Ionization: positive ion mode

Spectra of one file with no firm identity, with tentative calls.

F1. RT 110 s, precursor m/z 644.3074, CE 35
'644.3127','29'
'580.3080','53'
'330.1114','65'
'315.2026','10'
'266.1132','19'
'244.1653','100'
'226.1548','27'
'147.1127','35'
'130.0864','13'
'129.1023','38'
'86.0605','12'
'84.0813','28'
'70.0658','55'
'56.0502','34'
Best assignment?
Best ion formula, uncertain: C27H46N7O9S+. Estimated probability 0.68.
Peak assignments: m/z 56.0502 C3H6N+; m/z 70.0658 C4H8N+; m/z 84.0813 C5H10N+; m/z 86.0605 C4H8NO+; m/z 129.1023 C6H13N2O+; m/z 130.0864 C6H12NO2+; m/z 147.1127 C6H15N2O2+; m/z 226.1548 C11H20N3O2+; m/z 244.1653 C11H22N3O3+; m/z 266.1132 C12H16N3O4+; m/z 315.2026 C14H27N4O4+; m/z 580.3080 C26H42N7O8+ (loss of CH4OS); m/z 644.3127 C27H46N7O9S+ (precursor)

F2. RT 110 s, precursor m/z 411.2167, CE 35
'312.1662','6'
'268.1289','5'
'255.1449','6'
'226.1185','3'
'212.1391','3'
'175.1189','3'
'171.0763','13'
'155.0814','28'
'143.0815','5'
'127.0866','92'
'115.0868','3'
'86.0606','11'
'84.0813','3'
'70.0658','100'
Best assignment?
Small ions: 171.0763 C7H11N2O3+, 155.0814 C7H11N2O2+, 143.0815 C6H11N2O2+, 127.0866 C6H11N2O+, 86.0606 C4H8NO+. No confident formula. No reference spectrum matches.

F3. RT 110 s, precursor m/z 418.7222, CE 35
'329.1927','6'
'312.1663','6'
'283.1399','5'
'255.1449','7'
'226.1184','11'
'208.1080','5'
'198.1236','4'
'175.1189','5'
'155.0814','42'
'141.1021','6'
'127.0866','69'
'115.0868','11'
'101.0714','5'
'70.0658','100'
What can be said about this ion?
Small ions: 155.0814 C7H11N2O2+, 141.1021 C7H13N2O+, 127.0866 C6H11N2O+, 115.0868 C5H11N2O+, 101.0714 C4H9N2O+. No confident formula. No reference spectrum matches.
